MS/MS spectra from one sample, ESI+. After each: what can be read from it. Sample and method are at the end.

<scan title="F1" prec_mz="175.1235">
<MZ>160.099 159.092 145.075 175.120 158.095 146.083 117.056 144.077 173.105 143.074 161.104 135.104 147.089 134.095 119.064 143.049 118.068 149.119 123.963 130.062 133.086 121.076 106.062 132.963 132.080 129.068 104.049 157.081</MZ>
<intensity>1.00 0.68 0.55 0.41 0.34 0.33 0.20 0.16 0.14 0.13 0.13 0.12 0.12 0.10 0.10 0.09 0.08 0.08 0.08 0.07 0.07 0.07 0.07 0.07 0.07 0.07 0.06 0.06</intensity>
<ion>"C10H12N2+•" "C10H11N2+ (CH4 lost)" "C9H9N2+ (C2H6 lost)" "" "" "C9H10N2+•" "" "" "" "" "" "C9H13N+•" "" "" "" "" "" "" "" "" "" "C7H9N2+ (C4H6 lost)" "" "" "C9H10N+ (C2H5N lost)" "" "C7H6N+ (C4H9N lost)" ""</ion>
</scan>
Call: Ion C11H15N2+, likely [M+H]+ of C11H14N2; structure open. Retention 11.0 min.

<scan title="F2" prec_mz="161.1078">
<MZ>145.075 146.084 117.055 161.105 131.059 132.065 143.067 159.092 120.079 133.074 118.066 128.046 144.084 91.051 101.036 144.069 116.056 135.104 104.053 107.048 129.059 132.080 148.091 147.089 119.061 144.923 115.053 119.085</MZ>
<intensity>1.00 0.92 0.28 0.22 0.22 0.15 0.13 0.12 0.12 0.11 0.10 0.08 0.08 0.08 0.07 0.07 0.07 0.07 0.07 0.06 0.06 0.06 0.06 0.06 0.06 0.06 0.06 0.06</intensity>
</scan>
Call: Ion C10H13N2+, likely [M+H]+ of C10H12N2; structure open. Much of the strong signal is not assigned to this ion. Retention 11.3 min.

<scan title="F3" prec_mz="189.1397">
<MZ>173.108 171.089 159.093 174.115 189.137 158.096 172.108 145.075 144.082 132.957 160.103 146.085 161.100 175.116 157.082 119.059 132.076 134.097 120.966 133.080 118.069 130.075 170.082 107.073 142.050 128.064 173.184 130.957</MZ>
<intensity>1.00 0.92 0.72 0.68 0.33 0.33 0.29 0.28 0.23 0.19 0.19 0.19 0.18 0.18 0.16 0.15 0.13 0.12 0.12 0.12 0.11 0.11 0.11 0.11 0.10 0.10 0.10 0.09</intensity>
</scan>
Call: Tentative composition C12H17N2+. Retention 11.1 min.

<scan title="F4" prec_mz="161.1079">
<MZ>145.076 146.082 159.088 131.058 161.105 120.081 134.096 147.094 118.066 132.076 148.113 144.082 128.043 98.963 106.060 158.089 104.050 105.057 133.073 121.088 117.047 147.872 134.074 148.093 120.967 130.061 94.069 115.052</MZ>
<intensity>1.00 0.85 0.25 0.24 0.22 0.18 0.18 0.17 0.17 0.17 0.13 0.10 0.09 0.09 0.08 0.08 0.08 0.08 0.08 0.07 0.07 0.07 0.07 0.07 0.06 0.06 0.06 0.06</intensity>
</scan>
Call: Ion C10H13N2+, likely [M+H]+ of C10H12N2; structure open. Retention 10.7 min.

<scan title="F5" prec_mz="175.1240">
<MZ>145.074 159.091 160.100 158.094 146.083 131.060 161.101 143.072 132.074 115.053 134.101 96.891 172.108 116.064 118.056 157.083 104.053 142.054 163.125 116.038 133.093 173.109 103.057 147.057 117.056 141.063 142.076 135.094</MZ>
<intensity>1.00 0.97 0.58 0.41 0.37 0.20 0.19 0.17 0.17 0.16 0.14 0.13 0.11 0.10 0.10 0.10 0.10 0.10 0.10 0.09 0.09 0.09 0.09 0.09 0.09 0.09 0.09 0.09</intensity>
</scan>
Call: Tentative composition C11H15N2+. Retention 10.9 min.

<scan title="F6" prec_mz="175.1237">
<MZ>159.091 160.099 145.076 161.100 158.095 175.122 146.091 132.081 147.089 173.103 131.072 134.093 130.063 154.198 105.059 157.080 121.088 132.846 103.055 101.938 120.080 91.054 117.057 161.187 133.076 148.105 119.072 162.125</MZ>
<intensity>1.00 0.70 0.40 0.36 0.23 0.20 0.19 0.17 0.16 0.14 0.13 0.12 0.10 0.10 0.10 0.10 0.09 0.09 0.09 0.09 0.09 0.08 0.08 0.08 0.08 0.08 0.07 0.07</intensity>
<ion>"C10H11N2+ (CH4 lost)" "C10H12N2+•" "C9H9N2+ (C2H6 lost)" "" "" "C11H15N2+ precursor" "" "C9H10N+ (C2H5N lost)" "" "" "" "" "" "" "" "" "" "" "C8H7+ (C3H8N2 lost)" "" "C8H10N+ (C3H5N lost)" "C7H7+ (C4H8N2 lost)" "" "" "C8H9N2+ (C3H6 lost)" "" "" ""</ion>
</scan>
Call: Ion C11H15N2+, likely [M+H]+ of C11H14N2; structure open. Retention 10.9 min.

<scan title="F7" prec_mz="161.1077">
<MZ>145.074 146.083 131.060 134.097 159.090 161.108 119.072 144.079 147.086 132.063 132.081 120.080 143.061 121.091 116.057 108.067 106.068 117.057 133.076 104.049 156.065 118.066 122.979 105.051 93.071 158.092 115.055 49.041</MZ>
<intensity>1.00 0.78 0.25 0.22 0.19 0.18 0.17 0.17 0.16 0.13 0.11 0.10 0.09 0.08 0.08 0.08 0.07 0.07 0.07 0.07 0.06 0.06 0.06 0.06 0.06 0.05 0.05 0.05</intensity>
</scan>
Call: Tentative composition C10H13N2+. Retention 11.3 min.

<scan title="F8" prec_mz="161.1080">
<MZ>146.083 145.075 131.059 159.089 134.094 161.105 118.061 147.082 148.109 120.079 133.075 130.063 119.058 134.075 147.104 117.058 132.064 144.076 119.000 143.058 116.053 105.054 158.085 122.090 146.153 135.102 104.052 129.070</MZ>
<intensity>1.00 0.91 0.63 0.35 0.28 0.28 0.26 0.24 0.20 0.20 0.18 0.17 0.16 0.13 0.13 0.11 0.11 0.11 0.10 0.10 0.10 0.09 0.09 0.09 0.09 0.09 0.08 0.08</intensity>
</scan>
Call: Ion C10H13N2+, likely [M+H]+ of C10H12N2; structure open. Retention 11.3 min.

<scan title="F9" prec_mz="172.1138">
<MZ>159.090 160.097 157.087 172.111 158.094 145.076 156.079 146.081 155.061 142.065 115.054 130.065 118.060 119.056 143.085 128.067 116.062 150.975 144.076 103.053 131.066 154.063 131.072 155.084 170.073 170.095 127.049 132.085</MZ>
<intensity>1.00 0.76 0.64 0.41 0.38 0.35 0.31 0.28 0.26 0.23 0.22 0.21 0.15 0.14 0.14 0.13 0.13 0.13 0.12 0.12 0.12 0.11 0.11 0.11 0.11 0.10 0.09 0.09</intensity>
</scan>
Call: Tentative composition C12H14N+. This spectrum alone may not be enough to confirm it. Much of the strong signal is not assigned to this ion. Retention 10.9 min.

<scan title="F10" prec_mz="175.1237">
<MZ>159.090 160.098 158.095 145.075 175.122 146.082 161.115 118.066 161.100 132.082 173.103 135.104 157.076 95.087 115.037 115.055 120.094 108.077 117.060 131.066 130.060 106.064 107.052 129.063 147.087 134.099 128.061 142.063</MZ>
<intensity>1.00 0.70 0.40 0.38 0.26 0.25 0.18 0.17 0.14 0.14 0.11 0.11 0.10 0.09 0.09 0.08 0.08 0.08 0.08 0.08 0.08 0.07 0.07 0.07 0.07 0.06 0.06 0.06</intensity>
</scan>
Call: Ion C11H15N2+, likely [M+H]+ of C11H14N2; structure open. Much of the strong signal is not assigned to this ion. Retention 10.7 min.

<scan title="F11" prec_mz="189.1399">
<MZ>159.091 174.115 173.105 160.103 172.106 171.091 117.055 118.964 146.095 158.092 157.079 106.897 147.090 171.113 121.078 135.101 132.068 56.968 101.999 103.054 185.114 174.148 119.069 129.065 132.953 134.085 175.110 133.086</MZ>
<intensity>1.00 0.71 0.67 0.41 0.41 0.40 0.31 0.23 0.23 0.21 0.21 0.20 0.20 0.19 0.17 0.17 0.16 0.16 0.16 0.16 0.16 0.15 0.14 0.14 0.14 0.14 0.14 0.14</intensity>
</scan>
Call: Tentative composition C12H17N2+. This spectrum alone may not be enough to confirm it. Much of the strong signal is not assigned to this ion. Retention 11.0 min.

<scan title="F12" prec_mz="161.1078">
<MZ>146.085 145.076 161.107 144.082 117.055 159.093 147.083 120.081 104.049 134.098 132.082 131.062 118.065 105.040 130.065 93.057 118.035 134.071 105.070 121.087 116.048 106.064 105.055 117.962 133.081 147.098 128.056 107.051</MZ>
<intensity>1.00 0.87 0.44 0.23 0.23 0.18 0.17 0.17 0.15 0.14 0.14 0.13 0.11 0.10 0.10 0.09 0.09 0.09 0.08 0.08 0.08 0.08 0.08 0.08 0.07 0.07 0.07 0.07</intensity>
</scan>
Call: Tentative composition C10H13N2+. Retention 11.4 min.

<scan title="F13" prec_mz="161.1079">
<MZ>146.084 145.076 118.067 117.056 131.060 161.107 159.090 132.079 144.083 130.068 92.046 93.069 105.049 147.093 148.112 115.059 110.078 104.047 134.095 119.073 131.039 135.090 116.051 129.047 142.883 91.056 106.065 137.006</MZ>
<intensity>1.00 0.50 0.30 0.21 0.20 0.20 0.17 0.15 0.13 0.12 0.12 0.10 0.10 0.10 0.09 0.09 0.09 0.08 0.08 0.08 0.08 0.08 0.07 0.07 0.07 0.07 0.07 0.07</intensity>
<ion>"C9H10N2+•" "C9H9N2+ (CH4 lost)" "" "C8H7N+•" "C8H7N2+ (C2H6 lost)" "C10H13N2+ precursor" "" "" "" "" "" "C7H9+ (C3H4N2 lost)" "" "C9H11N2+ (CH2 lost)" "" "" "" "" "" "" "" "" "" "" "" "" "C7H8N+ (C3H5N lost)" ""</ion>
</scan>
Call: Tentative composition C10H13N2+. Retention 11.1 min.

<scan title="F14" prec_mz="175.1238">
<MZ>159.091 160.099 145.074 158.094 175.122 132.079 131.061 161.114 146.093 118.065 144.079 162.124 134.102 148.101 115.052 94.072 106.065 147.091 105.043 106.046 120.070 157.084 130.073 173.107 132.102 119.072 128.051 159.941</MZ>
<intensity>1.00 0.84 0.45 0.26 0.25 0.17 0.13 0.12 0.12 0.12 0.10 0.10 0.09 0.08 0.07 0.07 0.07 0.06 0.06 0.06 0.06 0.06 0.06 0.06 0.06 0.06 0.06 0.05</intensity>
<ion>"C10H11N2+ (CH4 lost)" "C10H12N2+•" "" "" "C11H15N2+ precursor" "" "C8H7N2+ (C3H8 lost)" "" "" "C8H8N+ (C3H7N lost)" "" "" "" "" "" "" "C7H8N+ (C4H7N lost)" "C9H11N2+ (C2H4 lost)" "" "" "" "" "" "" "" "" "" ""</ion>
</scan>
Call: Ion C11H15N2+, likely [M+H]+ of C11H14N2; structure open. Retention 11.2 min.

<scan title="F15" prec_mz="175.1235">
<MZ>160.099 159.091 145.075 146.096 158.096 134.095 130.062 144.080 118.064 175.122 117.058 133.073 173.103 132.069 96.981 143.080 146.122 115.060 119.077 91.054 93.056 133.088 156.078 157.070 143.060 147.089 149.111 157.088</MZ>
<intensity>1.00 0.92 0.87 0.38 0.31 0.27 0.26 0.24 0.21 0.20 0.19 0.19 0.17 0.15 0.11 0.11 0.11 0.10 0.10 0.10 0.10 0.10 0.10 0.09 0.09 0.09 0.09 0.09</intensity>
<ion>"C10H12N2+•" "C10H11N2+ (CH4 lost)" "C9H9N2+ (C2H6 lost)" "C10H12N+ (CH3N lost)" "C11H12N+ (NH3 lost)" "" "" "C10H10N+ (CH5N lost)" "" "C11H15N2+ precursor" "C8H7N+•" "" "" "C8H8N2+•" "" "" "" "" "" "C7H7+ (C4H8N2 lost)" "" "" "" "" "" "" "" ""</ion>
</scan>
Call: Ion C11H15N2+, likely [M+H]+ of C11H14N2; structure open. Retention 11.1 min.

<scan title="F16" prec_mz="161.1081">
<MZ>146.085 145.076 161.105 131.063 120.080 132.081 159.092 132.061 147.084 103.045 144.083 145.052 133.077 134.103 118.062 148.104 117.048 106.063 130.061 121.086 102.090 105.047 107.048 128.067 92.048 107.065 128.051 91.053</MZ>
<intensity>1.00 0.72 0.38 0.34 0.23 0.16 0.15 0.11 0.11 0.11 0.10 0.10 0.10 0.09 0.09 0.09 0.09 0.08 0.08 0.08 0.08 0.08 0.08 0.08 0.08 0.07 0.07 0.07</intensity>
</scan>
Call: Ion C10H13N2+, likely [M+H]+ of C10H12N2; structure open. Retention 10.8 min.

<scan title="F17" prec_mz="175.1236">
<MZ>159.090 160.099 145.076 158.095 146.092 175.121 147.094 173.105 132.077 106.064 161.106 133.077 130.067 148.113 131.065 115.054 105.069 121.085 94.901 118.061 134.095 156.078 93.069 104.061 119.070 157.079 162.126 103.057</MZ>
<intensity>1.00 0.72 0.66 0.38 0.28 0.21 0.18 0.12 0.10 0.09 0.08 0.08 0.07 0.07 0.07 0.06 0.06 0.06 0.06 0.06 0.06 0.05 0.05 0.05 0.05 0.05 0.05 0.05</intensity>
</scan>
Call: Ion C11H15N2+, likely [M+H]+ of C11H14N2; structure open. Retention 11.3 min.

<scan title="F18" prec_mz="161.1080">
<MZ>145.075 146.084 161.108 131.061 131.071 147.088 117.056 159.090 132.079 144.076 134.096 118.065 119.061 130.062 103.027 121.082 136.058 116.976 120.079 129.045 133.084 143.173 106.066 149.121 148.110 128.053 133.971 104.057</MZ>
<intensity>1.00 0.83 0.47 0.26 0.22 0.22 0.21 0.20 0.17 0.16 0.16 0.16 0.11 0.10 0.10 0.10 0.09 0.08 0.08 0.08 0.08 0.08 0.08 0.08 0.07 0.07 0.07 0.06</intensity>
<ion>"C9H9N2+ (CH4 lost)" "C9H10N2+•" "C10H13N2+ precursor" "C8H7N2+ (C2H6 lost)" "" "" "" "" "" "" "C9H12N+ (HCN lost)" "C8H8N+ (C2H5N lost)" "C7H7N2+ (C3H6 lost)" "" "" "" "" "" "" "" "" "" "C7H8N+ (C3H5N lost)" "" "" "" "" ""</ion>
</scan>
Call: Ion C10H13N2+, likely [M+H]+ of C10H12N2; structure open. Retention 11.3 min.

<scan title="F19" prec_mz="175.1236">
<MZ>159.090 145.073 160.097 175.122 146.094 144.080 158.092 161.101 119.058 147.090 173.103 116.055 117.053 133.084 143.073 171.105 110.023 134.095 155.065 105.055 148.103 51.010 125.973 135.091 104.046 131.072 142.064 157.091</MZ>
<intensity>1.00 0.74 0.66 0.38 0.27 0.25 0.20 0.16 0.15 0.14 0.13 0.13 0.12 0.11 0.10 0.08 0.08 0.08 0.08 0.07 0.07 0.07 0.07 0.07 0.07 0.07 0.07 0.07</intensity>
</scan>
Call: Ion C11H15N2+, likely [M+H]+ of C11H14N2; structure open. Much of the strong signal is not assigned to this ion. Retention 11.3 min.

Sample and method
Organism or sample type: Homo sapiens
Acquired on: maXis
Method: UPLC-MS/MS, maXis
Material: sputum
Study: CF and non-CF sputa UPLC-MS/MS
